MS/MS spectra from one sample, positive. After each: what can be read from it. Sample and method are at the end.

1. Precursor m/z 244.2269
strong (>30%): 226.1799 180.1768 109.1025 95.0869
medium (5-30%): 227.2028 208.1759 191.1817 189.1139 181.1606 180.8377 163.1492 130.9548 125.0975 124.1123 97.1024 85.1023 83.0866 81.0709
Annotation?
Ion formula C14H30NO2+; adduct and structure open. Another ion of the same compound would help confirm this. RT = 293 s

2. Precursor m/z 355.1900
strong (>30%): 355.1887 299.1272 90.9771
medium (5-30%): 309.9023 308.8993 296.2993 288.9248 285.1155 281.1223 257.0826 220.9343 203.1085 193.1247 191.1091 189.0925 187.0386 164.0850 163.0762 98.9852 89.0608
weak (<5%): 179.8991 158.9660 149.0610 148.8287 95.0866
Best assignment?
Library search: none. Formula: undetermined. Fragments with one fitting formula: 95.0866 C7H11+, 89.0608 C4H9O2+. Possible markers: 89.0608 (polyethylene glycol unit). RT = 292 s

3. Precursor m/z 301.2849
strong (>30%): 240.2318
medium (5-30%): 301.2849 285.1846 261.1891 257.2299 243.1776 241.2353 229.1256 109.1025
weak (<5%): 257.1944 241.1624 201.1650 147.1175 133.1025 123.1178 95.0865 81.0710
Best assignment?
Ion formula C17H37N2O2+; adduct and structure open. A better scan would help confirm this. RT = 292 s

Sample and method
Source given for the study: environmental samples
Acquired on: Q Exactive
Material: surface swab
Extract: 50% ethanol swab
Setting: roommates apartment
Title: MS Human Habitat Group 4
